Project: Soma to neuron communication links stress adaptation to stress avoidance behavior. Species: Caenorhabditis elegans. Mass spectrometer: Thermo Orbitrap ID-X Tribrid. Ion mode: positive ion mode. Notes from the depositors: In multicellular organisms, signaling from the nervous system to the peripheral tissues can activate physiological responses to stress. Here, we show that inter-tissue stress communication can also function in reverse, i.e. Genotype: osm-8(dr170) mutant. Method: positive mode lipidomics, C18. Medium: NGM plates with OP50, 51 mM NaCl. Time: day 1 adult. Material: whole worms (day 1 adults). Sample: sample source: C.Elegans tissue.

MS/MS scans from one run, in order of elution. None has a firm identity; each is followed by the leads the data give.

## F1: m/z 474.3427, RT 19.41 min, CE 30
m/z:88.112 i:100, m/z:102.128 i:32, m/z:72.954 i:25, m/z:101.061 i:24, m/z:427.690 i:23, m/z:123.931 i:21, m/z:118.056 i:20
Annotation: Low-mass fragments fit 102.128 C6H16N+, 88.112 C5H14N+. Ranked ion formulas (unconfirmed): C25H48NO7+, score 0.20. The spectrum may be mixed.

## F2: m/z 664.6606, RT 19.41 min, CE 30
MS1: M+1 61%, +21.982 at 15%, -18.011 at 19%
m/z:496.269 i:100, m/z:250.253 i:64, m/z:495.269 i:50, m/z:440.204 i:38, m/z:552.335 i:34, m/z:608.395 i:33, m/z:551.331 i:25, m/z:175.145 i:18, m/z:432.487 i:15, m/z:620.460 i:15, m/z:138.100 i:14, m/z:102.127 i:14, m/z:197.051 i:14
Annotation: Composition C43H86NO3+; not identified further. Some main peaks are unassigned, so the spectrum may be mixed.

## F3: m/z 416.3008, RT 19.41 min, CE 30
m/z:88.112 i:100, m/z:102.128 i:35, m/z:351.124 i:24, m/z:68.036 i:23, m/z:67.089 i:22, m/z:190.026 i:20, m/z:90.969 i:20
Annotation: Ion formula probably C22H42NO6+. A better scan would help confirm this. (p = 0.79) The spectrum may be mixed.
Peak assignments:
m/z 88.112 C5H14N+
m/z 102.128 C6H16N+

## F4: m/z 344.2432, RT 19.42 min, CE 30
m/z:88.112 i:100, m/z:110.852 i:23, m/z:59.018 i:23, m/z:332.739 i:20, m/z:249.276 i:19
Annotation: Ion formula probably C18H34NO5+. A better scan would help confirm this. (p = 0.83) The spectrum may be mixed.
Peak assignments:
m/z 88.112 C5H14N+

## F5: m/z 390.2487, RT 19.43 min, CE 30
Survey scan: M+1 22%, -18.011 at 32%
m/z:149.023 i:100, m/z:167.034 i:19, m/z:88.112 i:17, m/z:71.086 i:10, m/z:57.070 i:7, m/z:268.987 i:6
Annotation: Low-mass fragments fit 88.112 C5H14N+, 71.086 C5H11+, 57.070 C4H9+.

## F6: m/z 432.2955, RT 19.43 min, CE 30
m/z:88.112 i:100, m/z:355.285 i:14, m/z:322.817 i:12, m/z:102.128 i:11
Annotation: Ion formula probably C22H42NO7+. (p = 0.69) The spectrum may be mixed.
Chance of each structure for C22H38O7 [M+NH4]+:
Ascorbyl palmitate, CCCCCCCCCCCCCCCC(=O)OCC(O)C1OC(=O)C(O)=C1O (30%)
something else (70%)
Peak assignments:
m/z 88.112 C5H14N+
m/z 102.128 C6H16N+
m/z 355.285 C21H39O4+ (loss of CH3NO3)

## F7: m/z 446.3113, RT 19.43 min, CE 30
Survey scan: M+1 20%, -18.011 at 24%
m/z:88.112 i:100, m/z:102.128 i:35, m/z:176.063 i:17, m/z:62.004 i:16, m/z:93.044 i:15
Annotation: Ion formula probably C23H44NO7+. A better scan would help confirm this. (p = 0.72).
Peak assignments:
m/z 88.112 C5H14N+
m/z 102.128 C6H16N+

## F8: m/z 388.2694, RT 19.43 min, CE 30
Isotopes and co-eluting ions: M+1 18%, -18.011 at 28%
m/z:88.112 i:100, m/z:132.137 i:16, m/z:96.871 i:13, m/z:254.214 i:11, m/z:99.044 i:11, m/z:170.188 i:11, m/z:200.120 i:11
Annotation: Ion formula probably C20H38NO6+. A better scan would help confirm this. (p = 0.82).
Chance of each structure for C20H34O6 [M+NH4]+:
TXB2, CCCCCC(O)C=CC1OC(O)CC(O)C1CC=CCCCC(=O)O (10%)
something else (90%)
Peak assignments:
m/z 88.112 C5H14N+
m/z 99.044 C5H7O2+
m/z 132.137 C7H18NO+

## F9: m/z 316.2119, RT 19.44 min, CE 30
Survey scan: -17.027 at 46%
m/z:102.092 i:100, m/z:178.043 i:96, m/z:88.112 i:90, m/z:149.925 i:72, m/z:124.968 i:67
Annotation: Ion formula probably C16H30NO5+.

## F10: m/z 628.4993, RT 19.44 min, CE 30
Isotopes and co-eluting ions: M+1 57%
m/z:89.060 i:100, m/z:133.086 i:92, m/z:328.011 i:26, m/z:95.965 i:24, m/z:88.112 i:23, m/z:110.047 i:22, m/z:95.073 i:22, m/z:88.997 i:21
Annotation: Ion formula probably C32H70NO10+. (p = 0.69).
Peak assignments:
m/z 89.060 C4H9O2+
m/z 133.086 C6H13O3+

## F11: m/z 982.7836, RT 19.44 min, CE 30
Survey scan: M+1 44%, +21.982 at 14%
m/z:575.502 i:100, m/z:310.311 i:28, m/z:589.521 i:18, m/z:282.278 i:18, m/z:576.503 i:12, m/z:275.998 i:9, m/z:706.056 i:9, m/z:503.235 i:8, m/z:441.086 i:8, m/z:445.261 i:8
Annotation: [M+H]+ of C57H108NO9P; a weak lead is CCCCCCC=CCCCCCCCC(=O)OC(COC(=O)CCCCCCCC=CCCCCCCCC)COP(=O)(O)OCCNC(=O)CCCCCCCCCCCCCCCCC or something close to it. (p = 0.52).
Peak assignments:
m/z 282.278 C18H36NO+
m/z 310.311 C20H40NO+
m/z 575.502 C37H67O4+

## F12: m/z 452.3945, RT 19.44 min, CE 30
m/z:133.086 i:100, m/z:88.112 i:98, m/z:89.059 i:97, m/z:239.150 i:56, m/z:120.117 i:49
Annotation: Ion formula probably C24H54NO6+. A better scan would help confirm this. (p = 0.78) The spectrum may be mixed.

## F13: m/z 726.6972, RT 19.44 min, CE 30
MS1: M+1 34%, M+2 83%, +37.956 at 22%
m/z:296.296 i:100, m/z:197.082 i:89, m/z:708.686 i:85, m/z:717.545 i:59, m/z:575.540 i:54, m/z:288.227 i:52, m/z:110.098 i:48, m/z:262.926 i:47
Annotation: Ion formula probably C45H92NO5+.

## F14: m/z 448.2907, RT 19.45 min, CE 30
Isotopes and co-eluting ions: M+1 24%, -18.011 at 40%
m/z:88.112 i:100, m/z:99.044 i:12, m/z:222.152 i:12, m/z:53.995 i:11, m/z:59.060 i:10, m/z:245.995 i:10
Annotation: Low-mass fragments fit 99.044 C5H7O2+, 88.112 C5H14N+, 59.060 C2H7N2+.

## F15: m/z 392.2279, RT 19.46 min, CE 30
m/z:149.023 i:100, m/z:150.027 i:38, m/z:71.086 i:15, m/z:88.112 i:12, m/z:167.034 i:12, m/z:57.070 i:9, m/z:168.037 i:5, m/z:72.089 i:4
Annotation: Ion formula probably C18H34NO8+. Another ion of the same compound would help confirm this. (p = 0.64) The spectrum may be mixed.
Peak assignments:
m/z 57.070 C4H9+
m/z 71.086 C5H11+
m/z 88.112 C5H14N+
m/z 149.023 C8H5O3+
m/z 167.034 C8H7O4+

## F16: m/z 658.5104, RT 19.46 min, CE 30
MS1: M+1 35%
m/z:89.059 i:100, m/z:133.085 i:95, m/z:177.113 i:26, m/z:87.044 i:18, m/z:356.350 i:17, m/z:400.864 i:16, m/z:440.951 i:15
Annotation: C33H72NO11+; most likely C33H68O11 as [M+NH4]+. No structure assigned. (p = 0.76).
Chance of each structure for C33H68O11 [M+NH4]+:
C13-Alcohol-10-ethoxylate, CCCCCCCCCCCCCOCCOCCOCCOCCOCCOCCOCCOCCOCCOCCO (23%)
CCCCCCCCCCCC(C)OCCOCCOCCOCCOCCOCCOCCOCCOCCOCCO (20%)
CC(C)CCCCCCCCCCOCCOCCOCCOCCOCCOCCOCCOCCOCCOCCO (5%)
something else (52%)
Peak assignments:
m/z 87.044 C4H7O2+
m/z 89.059 C4H9O2+
m/z 133.085 C6H13O3+
m/z 177.113 C8H17O4+

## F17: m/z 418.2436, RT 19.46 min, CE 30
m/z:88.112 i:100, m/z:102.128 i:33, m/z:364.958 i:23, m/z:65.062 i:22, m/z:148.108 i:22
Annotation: Low-mass fragments fit 148.108 C5H14N3O2+, 102.128 C6H16N+, 88.112 C5H14N+. The spectrum may be mixed.

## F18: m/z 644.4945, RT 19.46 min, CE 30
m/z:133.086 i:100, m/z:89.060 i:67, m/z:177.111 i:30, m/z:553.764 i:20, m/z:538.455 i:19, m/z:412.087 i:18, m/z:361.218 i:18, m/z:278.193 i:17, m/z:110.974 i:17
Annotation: C32H70NO11+; most likely C32H66O11 as [M+NH4]+. No structure assigned. A better scan would help confirm this. (p = 0.82).
Chance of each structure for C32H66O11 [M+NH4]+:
CCCCCCCCCCCCOCCOCCOCCOCCOCCOCCOCCOCCOCCOCCO (42%)
CCCCCCOCCOCCOCCOCCOCCOCCOCCOCCOCCOCCOCCCCCC (8%)
something else (50%)
Peak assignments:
m/z 89.060 C4H9O2+
m/z 133.086 C6H13O3+
m/z 177.111 C8H17O4+

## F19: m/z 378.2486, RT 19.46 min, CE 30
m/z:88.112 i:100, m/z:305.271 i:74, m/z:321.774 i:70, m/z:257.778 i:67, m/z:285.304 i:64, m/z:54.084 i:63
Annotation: Ion formula probably C18H36NO7+. A better scan would help confirm this. Some main peaks are unassigned, so the spectrum may be mixed. The spectrum may be mixed.

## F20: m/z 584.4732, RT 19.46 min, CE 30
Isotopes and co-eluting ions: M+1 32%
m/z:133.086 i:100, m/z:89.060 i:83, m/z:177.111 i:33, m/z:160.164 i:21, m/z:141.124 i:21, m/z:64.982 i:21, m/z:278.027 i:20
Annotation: [M+NH4]+ of C30H62O9; a weak lead is CCCCCCCCCCCCCCOCCOCCOCCOCCOCCOCCOCCOCCO or something close to it. (p = 0.57).
Chance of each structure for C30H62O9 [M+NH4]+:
CCCCCCCCCCCCCCOCCOCCOCCOCCOCCOCCOCCOCCO (57%)
something else (43%)
Peak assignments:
m/z 89.060 C4H9O2+
m/z 133.086 C6H13O3+
m/z 177.111 C8H17O4+

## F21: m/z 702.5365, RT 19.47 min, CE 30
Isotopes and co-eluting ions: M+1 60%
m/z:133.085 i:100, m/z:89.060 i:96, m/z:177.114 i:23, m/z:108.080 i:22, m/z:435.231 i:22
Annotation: Ion formula probably C35H76NO12+. (p = 0.72).
Peak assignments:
m/z 89.060 C4H9O2+
m/z 133.085 C6H13O3+
m/z 177.114 C11H15NO+•

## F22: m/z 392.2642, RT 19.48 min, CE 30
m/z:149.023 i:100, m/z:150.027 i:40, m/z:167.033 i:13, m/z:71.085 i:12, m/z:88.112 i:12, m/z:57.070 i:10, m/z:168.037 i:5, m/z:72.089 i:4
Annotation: Ion formula probably C19H38NO7+. Another ion of the same compound would help confirm this. (p = 0.77) The spectrum may be mixed.
Peak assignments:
m/z 57.070 C4H9+
m/z 71.085 C5H11+
m/z 88.112 C5H14N+
m/z 149.023 C8H5O3+
m/z 167.033 C8H7O4+
